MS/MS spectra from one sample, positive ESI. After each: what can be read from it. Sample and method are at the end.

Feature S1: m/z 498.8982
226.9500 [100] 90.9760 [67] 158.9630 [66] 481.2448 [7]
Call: Likely salt cluster ion: C7H3O10F6Na6+. Eluted at 8.1 min.

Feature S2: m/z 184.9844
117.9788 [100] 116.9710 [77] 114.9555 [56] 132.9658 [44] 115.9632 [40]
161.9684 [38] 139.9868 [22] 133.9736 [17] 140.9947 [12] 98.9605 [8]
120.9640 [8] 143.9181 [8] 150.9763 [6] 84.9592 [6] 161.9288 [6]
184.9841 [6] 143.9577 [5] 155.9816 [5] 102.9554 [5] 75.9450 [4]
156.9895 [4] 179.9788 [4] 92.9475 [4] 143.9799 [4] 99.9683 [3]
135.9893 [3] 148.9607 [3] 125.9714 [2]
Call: Reads as inorganic or metal-containing ion. Eluted at 8.1 min.

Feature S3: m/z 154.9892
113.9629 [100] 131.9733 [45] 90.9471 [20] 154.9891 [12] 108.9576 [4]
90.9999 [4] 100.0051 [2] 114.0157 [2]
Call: Reads as inorganic or metal-containing ion. Eluted at 8.1 min.

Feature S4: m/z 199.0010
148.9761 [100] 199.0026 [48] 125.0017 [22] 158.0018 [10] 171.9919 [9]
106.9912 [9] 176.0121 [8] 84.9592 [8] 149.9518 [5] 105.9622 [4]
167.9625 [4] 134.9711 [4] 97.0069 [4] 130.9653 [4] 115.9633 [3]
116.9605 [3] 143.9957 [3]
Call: Reads as inorganic or metal-containing ion. Eluted at 8.1 min.

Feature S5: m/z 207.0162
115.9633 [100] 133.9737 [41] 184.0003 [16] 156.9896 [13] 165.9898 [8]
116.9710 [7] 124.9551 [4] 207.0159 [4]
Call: Reads as inorganic or metal-containing ion. This scan alone may not settle the call. Eluted at 8.1 min.

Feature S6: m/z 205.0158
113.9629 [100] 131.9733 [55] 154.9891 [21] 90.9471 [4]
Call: Reads as inorganic or metal-containing ion. Eluted at 8.1 min.

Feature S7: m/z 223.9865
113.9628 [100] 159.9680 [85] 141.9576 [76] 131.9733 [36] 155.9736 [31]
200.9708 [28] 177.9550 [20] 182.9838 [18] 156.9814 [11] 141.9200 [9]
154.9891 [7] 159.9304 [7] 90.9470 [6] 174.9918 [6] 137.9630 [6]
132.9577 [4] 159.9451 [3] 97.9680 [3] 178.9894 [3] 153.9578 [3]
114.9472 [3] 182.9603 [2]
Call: Reads as inorganic or metal-containing ion. Eluted at 8.1 min.

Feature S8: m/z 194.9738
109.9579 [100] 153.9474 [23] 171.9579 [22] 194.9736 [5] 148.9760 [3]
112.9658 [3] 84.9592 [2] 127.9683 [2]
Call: Reads as inorganic or metal-containing ion. Eluted at 8.1 min.

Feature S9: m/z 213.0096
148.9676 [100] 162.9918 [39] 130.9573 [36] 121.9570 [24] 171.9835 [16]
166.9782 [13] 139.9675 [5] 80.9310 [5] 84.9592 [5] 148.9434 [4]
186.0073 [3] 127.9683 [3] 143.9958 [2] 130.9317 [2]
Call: Reads as inorganic or metal-containing ion. Eluted at 8.1 min.

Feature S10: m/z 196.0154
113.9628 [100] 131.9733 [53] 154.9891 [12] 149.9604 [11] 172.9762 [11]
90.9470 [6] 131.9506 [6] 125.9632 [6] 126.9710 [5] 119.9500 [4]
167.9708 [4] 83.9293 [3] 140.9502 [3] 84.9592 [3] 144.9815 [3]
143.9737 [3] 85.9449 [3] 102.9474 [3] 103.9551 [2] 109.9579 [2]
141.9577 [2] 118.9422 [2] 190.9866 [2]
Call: Reads as inorganic or metal-containing ion. Eluted at 8.1 min.

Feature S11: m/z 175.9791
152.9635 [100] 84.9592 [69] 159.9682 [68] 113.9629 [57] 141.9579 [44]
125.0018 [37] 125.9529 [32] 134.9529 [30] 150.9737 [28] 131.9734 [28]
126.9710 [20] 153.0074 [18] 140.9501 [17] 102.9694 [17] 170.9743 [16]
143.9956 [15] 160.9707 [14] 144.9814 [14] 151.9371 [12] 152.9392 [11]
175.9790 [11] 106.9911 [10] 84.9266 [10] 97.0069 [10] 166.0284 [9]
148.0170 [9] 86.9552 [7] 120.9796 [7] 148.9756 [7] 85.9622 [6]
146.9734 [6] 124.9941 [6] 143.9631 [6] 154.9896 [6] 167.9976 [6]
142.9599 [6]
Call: Reads as inorganic or metal-containing ion. Eluted at 8.1 min.

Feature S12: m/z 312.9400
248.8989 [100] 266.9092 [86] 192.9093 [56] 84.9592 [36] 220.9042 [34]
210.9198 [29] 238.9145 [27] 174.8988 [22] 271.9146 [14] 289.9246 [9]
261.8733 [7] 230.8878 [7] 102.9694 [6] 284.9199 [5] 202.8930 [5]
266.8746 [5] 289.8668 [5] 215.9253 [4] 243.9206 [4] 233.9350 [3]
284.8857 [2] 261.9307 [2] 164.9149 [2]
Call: Reads as inorganic or metal-containing ion. Eluted at 8.1 min.

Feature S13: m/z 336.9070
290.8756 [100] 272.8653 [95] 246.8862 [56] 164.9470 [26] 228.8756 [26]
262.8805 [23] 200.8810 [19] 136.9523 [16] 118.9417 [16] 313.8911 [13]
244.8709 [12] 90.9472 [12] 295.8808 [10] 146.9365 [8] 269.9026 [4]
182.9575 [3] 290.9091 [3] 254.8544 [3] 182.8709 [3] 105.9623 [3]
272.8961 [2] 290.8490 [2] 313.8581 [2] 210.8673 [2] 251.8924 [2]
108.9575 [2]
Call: Reads as inorganic or metal-containing ion. Eluted at 8.1 min.

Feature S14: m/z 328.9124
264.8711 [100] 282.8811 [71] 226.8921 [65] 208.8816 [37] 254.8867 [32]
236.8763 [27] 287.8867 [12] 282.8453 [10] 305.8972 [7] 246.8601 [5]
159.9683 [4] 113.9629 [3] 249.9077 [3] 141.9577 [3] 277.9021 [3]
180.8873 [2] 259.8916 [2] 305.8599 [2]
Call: Reads as inorganic or metal-containing ion. Eluted at 8.1 min.

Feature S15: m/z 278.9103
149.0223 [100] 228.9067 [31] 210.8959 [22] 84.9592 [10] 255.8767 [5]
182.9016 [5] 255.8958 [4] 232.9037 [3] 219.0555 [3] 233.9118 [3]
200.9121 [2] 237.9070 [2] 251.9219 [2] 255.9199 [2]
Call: Reads as inorganic or metal-containing ion. This scan alone may not settle the call. Eluted at 8.1 min.

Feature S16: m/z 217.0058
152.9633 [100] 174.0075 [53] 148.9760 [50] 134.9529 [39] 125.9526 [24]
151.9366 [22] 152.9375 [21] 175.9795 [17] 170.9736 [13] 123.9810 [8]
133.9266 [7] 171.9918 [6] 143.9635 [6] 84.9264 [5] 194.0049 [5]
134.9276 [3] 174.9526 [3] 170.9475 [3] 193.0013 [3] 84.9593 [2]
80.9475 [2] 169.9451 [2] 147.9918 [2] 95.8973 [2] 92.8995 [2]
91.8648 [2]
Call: Reads as inorganic or metal-containing ion. Eluted at 8.1 min.

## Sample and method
Instrument: Q Exactive
Study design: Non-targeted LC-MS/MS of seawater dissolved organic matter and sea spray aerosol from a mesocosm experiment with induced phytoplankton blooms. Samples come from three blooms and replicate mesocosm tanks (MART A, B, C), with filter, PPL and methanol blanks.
Run type: blank
Dataset: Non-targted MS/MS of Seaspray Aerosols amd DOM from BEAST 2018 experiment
